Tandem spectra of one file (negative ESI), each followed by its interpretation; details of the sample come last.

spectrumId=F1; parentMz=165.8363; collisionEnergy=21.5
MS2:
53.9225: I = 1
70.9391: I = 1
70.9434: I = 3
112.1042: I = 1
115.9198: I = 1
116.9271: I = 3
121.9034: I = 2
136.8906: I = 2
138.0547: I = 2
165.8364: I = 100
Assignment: Likely inorganic or metal-containing ion. Estimated probability 0.80. The spectrum may be mixed. Elutes at 1.2 min.

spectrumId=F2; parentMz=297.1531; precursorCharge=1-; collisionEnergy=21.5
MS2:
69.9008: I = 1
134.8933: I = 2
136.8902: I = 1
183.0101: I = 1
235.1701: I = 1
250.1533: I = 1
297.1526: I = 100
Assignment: Best ion formula, uncertain: C16H25O3S-. Elutes at 1.2 min.

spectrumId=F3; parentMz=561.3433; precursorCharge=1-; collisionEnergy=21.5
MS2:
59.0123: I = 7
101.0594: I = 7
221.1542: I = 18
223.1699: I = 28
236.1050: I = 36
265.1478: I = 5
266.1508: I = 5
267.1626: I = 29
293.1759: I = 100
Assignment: Best ion formula, uncertain: C32H49O8-. Estimated probability 0.57. Elutes at 1.2 min.
Annotated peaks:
293.1759 C17H25O4-
236.1050 C13H16O4-•
223.1699 C14H23O2-
221.1542 C14H21O2-

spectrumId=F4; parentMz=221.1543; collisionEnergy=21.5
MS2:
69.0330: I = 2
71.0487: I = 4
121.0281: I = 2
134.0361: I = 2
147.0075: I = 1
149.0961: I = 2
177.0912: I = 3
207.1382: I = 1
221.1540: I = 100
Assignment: Best ion formula, uncertain: C14H21O2-. A better scan would help confirm this. The spectrum may be mixed. Elutes at 1.2 min.

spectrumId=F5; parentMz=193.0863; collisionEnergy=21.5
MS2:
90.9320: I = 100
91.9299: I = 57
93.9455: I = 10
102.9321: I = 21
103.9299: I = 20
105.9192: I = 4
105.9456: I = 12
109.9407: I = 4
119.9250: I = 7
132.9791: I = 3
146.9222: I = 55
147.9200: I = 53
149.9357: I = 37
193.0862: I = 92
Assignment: Likely inorganic or metal-containing ion. Estimated probability 0.80. The spectrum may be mixed. Elutes at 1.3 min.

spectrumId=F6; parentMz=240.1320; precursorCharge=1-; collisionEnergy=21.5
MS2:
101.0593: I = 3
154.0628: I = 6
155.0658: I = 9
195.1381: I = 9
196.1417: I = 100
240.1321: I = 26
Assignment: Best ion formula, uncertain: C13H19O4-. The selected precursor is its M+1 isotope peak. Elutes at 1.2 min.

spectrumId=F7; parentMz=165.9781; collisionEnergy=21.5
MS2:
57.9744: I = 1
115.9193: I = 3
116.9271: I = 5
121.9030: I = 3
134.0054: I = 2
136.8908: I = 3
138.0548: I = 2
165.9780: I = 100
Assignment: Likely inorganic or metal-containing ion. Estimated probability 0.80. The spectrum may be mixed. Elutes at 1.2 min.

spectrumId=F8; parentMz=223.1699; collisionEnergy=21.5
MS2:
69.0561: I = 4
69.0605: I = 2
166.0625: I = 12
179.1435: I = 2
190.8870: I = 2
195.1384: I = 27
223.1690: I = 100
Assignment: Best ion formula, uncertain: C14H23O2-. Estimated probability 0.52. The spectrum may be mixed. Elutes at 1.2 min.
Annotated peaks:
223.1690 C14H23O2- (precursor)
195.1384 C12H19O2- (loss of C2H4)
179.1435 C12H19O- (loss of C2H4O)

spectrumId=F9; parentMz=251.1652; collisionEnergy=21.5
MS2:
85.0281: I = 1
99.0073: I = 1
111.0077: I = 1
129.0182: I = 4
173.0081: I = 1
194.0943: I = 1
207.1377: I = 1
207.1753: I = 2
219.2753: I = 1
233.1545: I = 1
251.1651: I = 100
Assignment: Ion formula C15H23O3-; adduct and structure open. Elutes at 1.2 min.

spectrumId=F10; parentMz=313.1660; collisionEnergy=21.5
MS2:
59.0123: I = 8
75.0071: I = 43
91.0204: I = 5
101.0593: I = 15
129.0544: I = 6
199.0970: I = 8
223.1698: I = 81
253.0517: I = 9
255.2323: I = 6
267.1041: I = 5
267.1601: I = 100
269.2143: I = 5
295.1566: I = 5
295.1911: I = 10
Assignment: Best ion formula, uncertain: C16H25O6-. Estimated probability 0.64. Elutes at 1.2 min.
Annotated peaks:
267.1601 C15H23O4- (loss of CH2O2)
223.1698 C14H23O2- (loss of C2H2O4)
199.0970 C10H15O4- (loss of C6H10O2)

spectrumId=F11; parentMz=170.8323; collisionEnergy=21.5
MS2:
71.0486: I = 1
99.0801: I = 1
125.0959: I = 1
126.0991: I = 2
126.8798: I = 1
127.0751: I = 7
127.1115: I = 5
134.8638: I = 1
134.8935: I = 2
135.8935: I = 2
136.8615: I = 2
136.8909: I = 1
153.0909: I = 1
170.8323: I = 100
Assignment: Likely inorganic or metal-containing ion. A better scan would help confirm this. Estimated probability 0.78. Elutes at 1.2 min.

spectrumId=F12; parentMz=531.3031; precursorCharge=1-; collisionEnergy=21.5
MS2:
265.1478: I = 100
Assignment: Ion formula C24H51O8S2-; adduct and structure open. This ion alone may not settle the call. Estimated probability 0.91. Elutes at 1.2 min.
Annotated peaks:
265.1478 C12H25O4S-

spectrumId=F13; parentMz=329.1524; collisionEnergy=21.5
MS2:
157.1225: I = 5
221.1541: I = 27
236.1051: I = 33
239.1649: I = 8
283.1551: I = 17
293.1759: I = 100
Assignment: Likely formula C17H26O4 ([M+Cl]-, ion C17H26ClO4-). Estimated probability 0.76. The spectrum may be mixed. Elutes at 1.2 min.
Annotated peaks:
293.1759 C17H25O4- (loss of HCl)
239.1649 C14H23O3- (loss of C3H3ClO)
221.1541 C14H21O2- (loss of C3H5ClO2)
157.1225 C9H17O2- (loss of C8H9ClO2)

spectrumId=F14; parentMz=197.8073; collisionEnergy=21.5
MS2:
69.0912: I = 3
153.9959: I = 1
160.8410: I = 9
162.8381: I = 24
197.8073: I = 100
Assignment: Likely inorganic or metal-containing ion. A better scan would help confirm this. Estimated probability 0.78. Elutes at 1.2 min.

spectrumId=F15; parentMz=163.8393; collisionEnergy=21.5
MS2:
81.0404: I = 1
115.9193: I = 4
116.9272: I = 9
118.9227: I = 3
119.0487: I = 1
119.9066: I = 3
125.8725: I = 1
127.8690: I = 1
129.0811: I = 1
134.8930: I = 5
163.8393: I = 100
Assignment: Likely inorganic or metal-containing ion. Estimated probability 0.80. Elutes at 1.2 min.

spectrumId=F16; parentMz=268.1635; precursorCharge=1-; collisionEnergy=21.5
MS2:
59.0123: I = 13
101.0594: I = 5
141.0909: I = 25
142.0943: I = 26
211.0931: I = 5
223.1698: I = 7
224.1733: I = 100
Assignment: Best ion formula, uncertain: C15H23O4-. The selected precursor is its M+1 isotope peak. Elutes at 1.2 min.

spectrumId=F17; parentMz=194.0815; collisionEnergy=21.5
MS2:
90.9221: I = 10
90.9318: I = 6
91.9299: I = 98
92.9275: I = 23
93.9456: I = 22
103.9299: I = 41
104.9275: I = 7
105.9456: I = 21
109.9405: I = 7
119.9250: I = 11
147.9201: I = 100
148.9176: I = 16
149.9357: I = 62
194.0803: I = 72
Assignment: Likely inorganic or metal-containing ion. Estimated probability 0.80. The spectrum may be mixed. Elutes at 1.2 min.

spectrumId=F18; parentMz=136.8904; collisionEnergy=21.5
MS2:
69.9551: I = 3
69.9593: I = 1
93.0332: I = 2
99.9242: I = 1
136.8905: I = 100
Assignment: Likely inorganic or metal-containing ion. A better scan would help confirm this. Estimated probability 0.78. Elutes at 1.2 min.

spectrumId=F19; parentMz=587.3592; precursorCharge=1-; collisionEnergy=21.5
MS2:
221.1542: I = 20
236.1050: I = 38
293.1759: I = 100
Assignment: Best ion formula, uncertain: C34H51O8-. Estimated probability 0.77. Elutes at 1.2 min.
Annotated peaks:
293.1759 C17H25O4-
236.1050 C13H16O4-•
221.1542 C14H21O2-

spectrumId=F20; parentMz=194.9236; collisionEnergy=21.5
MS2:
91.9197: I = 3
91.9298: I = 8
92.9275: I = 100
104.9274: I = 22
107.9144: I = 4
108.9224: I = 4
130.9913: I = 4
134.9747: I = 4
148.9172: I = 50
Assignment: Likely inorganic or metal-containing ion. Estimated probability 0.80. Elutes at 1.2 min.

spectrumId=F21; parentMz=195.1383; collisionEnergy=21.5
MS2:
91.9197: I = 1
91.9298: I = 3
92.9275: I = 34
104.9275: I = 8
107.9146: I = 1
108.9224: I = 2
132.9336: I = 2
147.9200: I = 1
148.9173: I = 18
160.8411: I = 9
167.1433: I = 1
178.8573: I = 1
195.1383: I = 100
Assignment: Likely inorganic or metal-containing ion. Estimated probability 0.80. The spectrum may be mixed. Elutes at 1.2 min.

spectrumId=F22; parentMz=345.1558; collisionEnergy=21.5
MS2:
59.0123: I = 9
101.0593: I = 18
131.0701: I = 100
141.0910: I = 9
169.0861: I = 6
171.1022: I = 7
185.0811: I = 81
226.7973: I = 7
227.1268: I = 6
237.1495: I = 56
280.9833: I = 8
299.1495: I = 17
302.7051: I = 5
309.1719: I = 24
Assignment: Best ion formula, uncertain: C16H25O8-. Estimated probability 0.77. Elutes at 1.2 min.
Annotated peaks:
299.1495 C15H23O6- (loss of CH2O2)
237.1495 C14H21O3- (loss of C2H4O5)
185.0811 C9H13O4- (loss of C7H12O4)
171.1022 C9H15O3- (loss of C7H10O5)
169.0861 C9H13O3- (loss of C7H12O5)

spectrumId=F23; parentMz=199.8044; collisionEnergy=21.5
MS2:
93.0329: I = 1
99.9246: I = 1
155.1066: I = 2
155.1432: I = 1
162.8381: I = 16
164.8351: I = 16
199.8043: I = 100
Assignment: Likely inorganic or metal-containing ion. A better scan would help confirm this. Estimated probability 0.78. Elutes at 1.2 min.

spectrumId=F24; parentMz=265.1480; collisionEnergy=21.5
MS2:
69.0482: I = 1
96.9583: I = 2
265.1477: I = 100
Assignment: Ion formula C12H25O4S-; adduct and structure open. A better scan would help confirm this. Elutes at 1.2 min.

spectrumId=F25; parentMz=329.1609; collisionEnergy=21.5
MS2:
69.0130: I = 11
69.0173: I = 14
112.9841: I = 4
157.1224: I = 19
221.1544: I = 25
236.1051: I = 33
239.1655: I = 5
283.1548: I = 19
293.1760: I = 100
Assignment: Best ion formula, uncertain: C16H25O7-. A better scan would help confirm this. The spectrum may be mixed. Elutes at 1.2 min.

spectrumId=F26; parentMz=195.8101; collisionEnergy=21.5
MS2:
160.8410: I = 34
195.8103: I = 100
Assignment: Likely inorganic or metal-containing ion. A better scan would help confirm this. Estimated probability 0.78. Elutes at 1.2 min.

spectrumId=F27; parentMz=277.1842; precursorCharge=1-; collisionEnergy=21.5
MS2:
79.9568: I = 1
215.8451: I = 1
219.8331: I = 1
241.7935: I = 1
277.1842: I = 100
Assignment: Best ion formula, uncertain: C14H29O3S-. A better scan would help confirm this. Elutes at 1.2 min.

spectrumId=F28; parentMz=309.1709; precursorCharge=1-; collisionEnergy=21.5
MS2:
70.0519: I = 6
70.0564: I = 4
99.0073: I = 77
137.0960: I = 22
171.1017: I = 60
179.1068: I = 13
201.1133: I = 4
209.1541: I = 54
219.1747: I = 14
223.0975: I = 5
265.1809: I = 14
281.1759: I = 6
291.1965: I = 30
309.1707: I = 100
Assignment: Likely formula C17H26O5 ([M-H]-, ion C17H25O5-). A better scan would help confirm this. Estimated probability 0.83. Elutes at 1.2 min.
Annotated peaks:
309.1707 C17H25O5- (precursor)
281.1759 C16H25O4- (loss of CO)
265.1809 C16H25O3- (loss of CO2)
223.0975 C12H15O4- (loss of C5H10O)
219.1747 C15H23O- (loss of C2H2O4)
209.1541 C13H21O2- (loss of C4H4O3)
201.1133 C10H17O4- (loss of C7H8O)
179.1068 C11H15O2- (loss of C6H10O3)
171.1017 C9H15O3- (loss of C8H10O2)

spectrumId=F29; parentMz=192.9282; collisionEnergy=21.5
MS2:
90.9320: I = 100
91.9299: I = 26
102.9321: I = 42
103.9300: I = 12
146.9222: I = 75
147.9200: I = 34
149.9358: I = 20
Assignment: Likely inorganic or metal-containing ion. Estimated probability 0.80. The spectrum may be mixed. Elutes at 1.2 min.

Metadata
Sample origin: Solanum lycopersicum
Instrument: Thermo Q Exactive Plus Orbitrap
Preparation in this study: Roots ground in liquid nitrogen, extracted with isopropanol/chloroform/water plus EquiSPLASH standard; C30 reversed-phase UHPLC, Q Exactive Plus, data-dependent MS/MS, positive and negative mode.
Material: roots
Extract: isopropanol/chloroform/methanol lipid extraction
Method: C30 reversed phase, negative mode
Treatment: hypoxia (48 h waterlogging)
Strain: Moneymaker
Data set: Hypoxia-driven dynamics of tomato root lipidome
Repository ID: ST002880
